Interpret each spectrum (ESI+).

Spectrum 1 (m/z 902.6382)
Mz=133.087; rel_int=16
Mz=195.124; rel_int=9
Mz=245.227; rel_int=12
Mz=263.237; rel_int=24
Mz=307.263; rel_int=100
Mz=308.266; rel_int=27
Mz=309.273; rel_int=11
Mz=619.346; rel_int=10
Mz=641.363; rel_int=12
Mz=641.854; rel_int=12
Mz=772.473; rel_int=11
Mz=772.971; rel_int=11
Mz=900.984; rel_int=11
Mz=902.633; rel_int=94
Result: Unassigned. Retention time: 13.0 min.

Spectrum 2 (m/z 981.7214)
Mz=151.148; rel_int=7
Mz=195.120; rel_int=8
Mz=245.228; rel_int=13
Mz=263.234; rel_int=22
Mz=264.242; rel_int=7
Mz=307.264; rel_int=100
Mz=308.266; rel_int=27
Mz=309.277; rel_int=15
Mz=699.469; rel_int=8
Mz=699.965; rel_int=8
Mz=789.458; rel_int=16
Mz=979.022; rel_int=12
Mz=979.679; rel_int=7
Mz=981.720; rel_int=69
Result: By mass alone: 151.148 C11H19+. Retention time: 12.3 min.

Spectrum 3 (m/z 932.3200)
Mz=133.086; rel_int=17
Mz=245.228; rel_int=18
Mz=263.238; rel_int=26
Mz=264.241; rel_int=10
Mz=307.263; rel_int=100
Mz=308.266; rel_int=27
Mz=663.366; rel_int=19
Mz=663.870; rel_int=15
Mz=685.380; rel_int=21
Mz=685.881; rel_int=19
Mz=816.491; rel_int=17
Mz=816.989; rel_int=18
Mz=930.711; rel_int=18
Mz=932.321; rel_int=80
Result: Not annotated. Retention time: 11.6 min.

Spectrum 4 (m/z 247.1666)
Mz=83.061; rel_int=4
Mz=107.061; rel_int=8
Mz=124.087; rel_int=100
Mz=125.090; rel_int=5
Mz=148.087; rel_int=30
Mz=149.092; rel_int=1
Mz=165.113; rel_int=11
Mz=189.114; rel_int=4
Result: Tentative composition C12H19N6+. Retention time: 13.2 min.
Annotated peaks: 107.061 = C6H7N2+; 124.087 = C6H10N3+; 148.087 = C8H10N3+; 165.113 = C8H13N4+

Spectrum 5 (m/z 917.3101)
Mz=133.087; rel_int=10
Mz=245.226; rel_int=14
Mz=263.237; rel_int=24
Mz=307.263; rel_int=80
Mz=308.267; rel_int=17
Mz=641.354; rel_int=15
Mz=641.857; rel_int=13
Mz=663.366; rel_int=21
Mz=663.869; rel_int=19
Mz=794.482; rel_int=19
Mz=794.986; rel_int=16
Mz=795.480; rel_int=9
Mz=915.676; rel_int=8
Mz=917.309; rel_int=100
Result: Unassigned. Retention time: 13.1 min.

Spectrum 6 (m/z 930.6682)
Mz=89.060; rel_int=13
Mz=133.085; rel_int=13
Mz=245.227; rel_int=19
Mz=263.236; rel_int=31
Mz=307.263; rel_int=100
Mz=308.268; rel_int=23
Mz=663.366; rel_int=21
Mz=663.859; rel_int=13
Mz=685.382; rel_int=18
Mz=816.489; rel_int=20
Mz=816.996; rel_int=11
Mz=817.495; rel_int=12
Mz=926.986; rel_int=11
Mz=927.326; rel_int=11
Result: By mass alone: 89.060 C4H9O2+. Retention time: 11.6 min.

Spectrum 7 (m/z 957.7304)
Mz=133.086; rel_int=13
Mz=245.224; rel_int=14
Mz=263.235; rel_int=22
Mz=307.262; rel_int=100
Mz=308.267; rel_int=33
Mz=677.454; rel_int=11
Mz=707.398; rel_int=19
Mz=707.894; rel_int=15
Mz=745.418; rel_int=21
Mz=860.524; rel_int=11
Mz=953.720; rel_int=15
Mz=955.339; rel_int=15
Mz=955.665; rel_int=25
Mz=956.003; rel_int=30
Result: No confident match or formula. Retention time: 12.2 min.

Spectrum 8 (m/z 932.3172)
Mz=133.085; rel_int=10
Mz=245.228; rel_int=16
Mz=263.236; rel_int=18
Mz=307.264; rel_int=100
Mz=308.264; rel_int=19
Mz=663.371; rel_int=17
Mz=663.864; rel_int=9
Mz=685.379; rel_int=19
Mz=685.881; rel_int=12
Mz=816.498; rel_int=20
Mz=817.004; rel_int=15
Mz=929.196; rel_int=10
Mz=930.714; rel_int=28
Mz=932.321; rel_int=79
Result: Not annotated. Retention time: 12.3 min.

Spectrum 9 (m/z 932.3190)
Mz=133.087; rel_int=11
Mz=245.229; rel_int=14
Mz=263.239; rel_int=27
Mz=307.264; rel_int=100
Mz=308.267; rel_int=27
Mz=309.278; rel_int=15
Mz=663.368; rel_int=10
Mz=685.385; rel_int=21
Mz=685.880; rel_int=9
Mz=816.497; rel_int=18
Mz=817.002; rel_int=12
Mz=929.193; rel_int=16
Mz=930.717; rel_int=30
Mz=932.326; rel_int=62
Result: Unknown. Retention time: 12.4 min.

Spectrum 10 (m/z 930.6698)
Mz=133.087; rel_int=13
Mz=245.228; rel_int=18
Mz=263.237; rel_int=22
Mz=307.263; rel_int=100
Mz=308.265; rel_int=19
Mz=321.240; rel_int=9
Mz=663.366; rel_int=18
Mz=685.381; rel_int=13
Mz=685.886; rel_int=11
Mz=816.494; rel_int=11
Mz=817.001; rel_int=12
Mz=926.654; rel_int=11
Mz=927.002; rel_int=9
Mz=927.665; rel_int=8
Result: No confident match or formula. Retention time: 11.8 min.

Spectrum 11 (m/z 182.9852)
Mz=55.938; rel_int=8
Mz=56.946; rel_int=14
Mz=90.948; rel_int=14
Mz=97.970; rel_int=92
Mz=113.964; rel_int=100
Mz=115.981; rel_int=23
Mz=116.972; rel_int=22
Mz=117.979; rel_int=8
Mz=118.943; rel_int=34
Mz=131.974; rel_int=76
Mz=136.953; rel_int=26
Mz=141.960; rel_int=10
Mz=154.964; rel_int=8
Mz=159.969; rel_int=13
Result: Likely inorganic or metal-containing ion. Retention time: 13.5 min.

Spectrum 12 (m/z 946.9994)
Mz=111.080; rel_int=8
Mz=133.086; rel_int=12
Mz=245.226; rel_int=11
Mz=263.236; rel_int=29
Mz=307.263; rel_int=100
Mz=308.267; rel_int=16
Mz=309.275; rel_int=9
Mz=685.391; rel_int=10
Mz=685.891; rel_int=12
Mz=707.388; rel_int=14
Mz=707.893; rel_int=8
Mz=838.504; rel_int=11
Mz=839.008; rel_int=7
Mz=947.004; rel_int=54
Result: Not annotated. Retention time: 12.9 min.

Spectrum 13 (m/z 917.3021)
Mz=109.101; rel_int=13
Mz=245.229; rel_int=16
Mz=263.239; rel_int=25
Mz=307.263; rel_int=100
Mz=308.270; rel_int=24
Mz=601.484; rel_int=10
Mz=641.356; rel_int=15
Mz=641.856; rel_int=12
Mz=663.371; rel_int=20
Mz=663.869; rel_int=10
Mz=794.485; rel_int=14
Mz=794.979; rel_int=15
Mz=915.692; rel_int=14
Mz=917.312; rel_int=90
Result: By mass alone: 109.101 C8H13+. Retention time: 13.0 min.

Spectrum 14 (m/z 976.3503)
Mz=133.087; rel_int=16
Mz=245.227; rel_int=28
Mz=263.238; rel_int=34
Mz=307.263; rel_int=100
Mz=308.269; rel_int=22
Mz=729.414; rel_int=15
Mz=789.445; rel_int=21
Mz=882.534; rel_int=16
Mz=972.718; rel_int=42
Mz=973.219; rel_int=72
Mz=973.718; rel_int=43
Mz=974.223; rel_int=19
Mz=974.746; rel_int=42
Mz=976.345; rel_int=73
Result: Unassigned. Retention time: 12.0 min.

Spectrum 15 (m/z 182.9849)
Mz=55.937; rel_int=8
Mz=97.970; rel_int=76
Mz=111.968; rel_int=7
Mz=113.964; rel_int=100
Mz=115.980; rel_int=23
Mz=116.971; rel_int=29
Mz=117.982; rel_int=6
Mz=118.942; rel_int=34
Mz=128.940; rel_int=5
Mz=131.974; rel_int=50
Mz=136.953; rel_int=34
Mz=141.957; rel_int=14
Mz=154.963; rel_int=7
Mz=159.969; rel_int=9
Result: Likely inorganic or metal-containing ion. Retention time: 13.4 min.

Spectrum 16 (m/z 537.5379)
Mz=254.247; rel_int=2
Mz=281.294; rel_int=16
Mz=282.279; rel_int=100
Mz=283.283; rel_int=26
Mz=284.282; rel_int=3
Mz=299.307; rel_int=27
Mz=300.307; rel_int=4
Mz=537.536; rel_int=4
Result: [M+H]+ of C34H68N2O2; a weak lead is N-[2-(hexadecanoylamino)ethyl]hexadecanamide, CCCCCCCCCCCCCCCC(=O)NCCNC(=O)CCCCCCCCCCCCCCC or something close to it. Retention time: 11.9 min.
Annotated peaks: 281.294 = C18H37N2+; 282.279 = C18H36NO+; 299.307 = C18H39N2O+; 537.536 = C34H69N2O2+ (precursor)
Possible structures for C34H68N2O2 [M+H]+ (probability): N-[2-(hexadecanoylamino)ethyl]hexadecanamide, CCCCCCCCCCCCCCCC(=O)NCCNC(=O)CCCCCCCCCCCCCCC 0.68; other 0.32

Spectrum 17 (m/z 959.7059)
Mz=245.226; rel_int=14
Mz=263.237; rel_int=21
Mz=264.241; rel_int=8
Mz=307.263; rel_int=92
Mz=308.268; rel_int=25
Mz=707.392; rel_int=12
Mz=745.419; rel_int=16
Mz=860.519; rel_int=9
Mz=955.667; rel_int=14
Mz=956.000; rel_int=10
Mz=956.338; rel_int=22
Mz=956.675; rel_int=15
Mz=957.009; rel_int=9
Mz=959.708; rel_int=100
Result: No annotation. Retention time: 12.1 min.

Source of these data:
MS platform: maXis
Study design: Untargeted LC-MS/MS metabolomics of non-fermented liquid foods and beverages such as sauces, juices, milks and sodas, from the Global FoodOmics project. Samples are ethanol extracts of diverse food items, with blanks and a standard mix as controls.
Run type: blank
Method: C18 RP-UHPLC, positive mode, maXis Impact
Data set: GFOP - Food - Plate8 normalLQ
Tags: Global FoodOmics, GFOP, food, beverage, liquid, metabolome
